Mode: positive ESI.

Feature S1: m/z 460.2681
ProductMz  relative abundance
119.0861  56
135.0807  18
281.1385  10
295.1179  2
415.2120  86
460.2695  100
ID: Tentative composition C26H38NO6+. Estimated probability 0.59. Eluted at 45 s.
Peaks:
  460.2695 = C26H38NO6+ precursor
  415.2120 = C24H31O6+ (C2H7N lost)
  281.1385 = C15H21O5+ (C11H17NO lost)
  135.0807 = C9H11O+
  119.0861 = C9H11+

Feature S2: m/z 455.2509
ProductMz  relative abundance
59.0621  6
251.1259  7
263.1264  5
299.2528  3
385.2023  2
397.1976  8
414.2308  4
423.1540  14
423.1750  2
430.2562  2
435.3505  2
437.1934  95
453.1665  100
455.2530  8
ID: Tentative composition C26H35N2O5+. This ion alone may not settle the call. Much of the strong signal is not assigned to this ion. Eluted at 61 s.

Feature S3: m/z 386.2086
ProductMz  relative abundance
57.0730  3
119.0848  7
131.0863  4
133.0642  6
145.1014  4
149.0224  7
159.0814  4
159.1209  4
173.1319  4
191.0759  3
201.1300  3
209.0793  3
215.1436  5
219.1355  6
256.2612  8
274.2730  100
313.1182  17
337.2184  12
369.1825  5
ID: Tentative composition C21H28N3O4+. A better scan would help confirm this. Much of the strong signal is not assigned to this ion. Eluted at 68 s.

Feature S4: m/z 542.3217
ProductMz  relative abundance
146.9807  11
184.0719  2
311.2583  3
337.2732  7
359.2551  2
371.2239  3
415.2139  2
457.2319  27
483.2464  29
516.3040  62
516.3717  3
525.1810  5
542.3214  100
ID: Ion C26H50NNaO7P+, likely [M+Na]+ of C26H50NO7P; structure open. Estimated probability 0.93. Eluted at 74 s.
Peaks:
  542.3214 = C26H50NNaO7P+ precursor
  483.2464 = C23H41NaO7P+ (C3H9N lost)
  457.2319 = C21H39NaO7P+ (C5H11N lost)
  371.2239 = C23H31O4+ (C3H19NNaO3P lost)
  311.2583 = C19H35O3+
  146.9807 = C2H5NaO4P+

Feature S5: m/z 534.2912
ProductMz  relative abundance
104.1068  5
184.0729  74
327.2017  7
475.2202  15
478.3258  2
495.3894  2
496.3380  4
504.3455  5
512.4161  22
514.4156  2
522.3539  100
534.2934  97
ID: Tentative composition C24H50KNO7P+. Eluted at 99 s.

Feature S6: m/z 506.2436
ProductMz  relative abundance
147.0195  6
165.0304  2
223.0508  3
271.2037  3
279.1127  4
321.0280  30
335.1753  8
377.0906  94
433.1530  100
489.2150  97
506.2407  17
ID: Ion C23H42NO7P2+, likely [M+NH4]+ of C23H38O7P2; structure open. Estimated probability 0.81. Eluted at 127 s.
Ranked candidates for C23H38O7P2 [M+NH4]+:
  18% CC(C)(C)c1cc(C(C)(C)C)c(OP2OCC3(CO2)COP(=O)(O)OC3)c(C(C)(C)C)c1 (in silico)
  82% something else
Peaks:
  506.2407 = C23H42NO7P2+ precursor
  489.2150 = C23H39O7P2+ (NH3 lost)
  433.1530 = C19H31O7P2+ (C4H11N lost)
  377.0906 = C15H23O7P2+ (C8H19N lost)
  321.0280 = C11H15O7P2+ (C12H27N lost)
  147.0195 = C5H8O3P+

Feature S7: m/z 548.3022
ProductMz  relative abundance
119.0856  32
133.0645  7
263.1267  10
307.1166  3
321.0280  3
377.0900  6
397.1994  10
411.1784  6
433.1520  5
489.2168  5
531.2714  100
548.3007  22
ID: Ion C33H42NO6+, likely [M+NH4]+ of C33H38O6; structure open. Estimated probability 0.90. Eluted at 127 s.
Peaks:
  548.3007 = C33H42NO6+ precursor
  531.2714 = C33H39O6+ (NH3 lost)
  411.1784 = C24H27O6+ (C9H15N lost)
  397.1994 = C24H29O5+ (C9H13NO lost)
  263.1267 = C15H19O4+
  133.0645 = C9H9O+
  119.0856 = C9H11+

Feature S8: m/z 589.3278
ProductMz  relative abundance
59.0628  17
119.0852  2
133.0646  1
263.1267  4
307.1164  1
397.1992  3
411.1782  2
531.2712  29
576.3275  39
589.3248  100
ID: Tentative composition C35H45N2O6+. This ion alone may not settle the call. Eluted at 127 s.

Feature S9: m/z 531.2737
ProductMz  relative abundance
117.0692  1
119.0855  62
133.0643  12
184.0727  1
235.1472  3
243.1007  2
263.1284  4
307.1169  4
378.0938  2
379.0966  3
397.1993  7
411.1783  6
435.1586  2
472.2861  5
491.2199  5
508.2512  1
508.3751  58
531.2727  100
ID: Tentative composition C33H39O6+. This ion alone may not settle the call. Estimated probability 0.66. Eluted at 132 s.
Peaks:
  531.2727 = C33H39O6+ precursor
  411.1783 = C24H27O6+ (C9H12 lost)
  397.1993 = C24H29O5+ (C9H10O lost)
  307.1169 = C16H19O6+
  263.1284 = C15H19O4+
  235.1472 = C18H19+
  133.0643 = C9H9O+
  119.0855 = C9H11+

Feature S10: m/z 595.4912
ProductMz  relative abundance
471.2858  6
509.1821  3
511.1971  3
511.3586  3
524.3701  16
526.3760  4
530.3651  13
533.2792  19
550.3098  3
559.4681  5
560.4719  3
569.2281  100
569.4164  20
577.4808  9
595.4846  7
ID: Tentative composition C36H67O6+. This ion alone may not settle the call. Much of the strong signal is not assigned to this ion. Eluted at 136 s.

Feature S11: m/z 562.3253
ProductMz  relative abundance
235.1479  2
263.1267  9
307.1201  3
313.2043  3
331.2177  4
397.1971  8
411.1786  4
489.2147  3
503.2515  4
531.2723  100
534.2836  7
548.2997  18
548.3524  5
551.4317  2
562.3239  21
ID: Ranked ion formulas (unconfirmed): C31H49NO6P+ 0.08. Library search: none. Eluted at 137 s.

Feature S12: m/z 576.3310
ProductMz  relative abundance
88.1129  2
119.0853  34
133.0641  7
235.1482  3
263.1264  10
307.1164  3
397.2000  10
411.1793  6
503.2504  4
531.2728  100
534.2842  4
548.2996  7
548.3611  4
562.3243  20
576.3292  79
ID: Mass differences fit C2H7N to 531.2728. Fragments with one fitting formula: 119.0853 C9H11+. Ranked ion formulas (unconfirmed): C35H46NO6+ 0.17. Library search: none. Eluted at 138 s.

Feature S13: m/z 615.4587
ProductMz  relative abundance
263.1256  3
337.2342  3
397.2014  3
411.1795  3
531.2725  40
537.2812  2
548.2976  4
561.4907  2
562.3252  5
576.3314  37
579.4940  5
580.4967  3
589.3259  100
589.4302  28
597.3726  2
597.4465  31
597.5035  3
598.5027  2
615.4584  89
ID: Tentative composition C36H64NaO6+. This ion alone may not settle the call. Much of the strong signal is not assigned to this ion. Eluted at 138 s.

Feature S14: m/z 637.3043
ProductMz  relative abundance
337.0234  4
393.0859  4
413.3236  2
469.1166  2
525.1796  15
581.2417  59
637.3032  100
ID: Tentative composition C33H51O8P2+. This ion alone may not settle the call. Estimated probability 0.75. Eluted at 161 s.
Peaks:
  637.3032 = C33H51O8P2+ precursor
  581.2417 = C29H43O8P2+ (C4H8 lost)
  525.1796 = C25H35O8P2+ (C8H16 lost)
  469.1166 = C21H27O8P2+ (C12H24 lost)
  393.0859 = C15H23O8P2+

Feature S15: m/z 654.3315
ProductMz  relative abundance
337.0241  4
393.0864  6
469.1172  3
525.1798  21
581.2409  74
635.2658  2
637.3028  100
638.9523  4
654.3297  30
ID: [M+NH4]+ of C33H50O8P2; best candidate, uncertain: CC(C)(C)c1ccc(OP2(=O)OCC3(CO2)COP(=O)(Oc2ccc(C(C)(C)C)cc2C(C)(C)C)OC3)c(C(C)(C)C)c1. Estimated probability 0.63. Eluted at 167 s.
Ranked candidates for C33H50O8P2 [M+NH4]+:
  63% CC(C)(C)c1ccc(OP2(=O)OCC3(CO2)COP(=O)(Oc2ccc(C(C)(C)C)cc2C(C)(C)C)OC3)c(C(C)(C)C)c1
  37% something else
Peaks:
  654.3297 = C33H54NO8P2+ precursor
  637.3028 = C33H51O8P2+ (NH3 lost)
  581.2409 = C29H43O8P2+ (C4H11N lost)
  525.1798 = C25H35O8P2+ (C8H19N lost)
  393.0864 = C15H23O8P2+

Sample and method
Sample metadata: run type: pooled QC
Study: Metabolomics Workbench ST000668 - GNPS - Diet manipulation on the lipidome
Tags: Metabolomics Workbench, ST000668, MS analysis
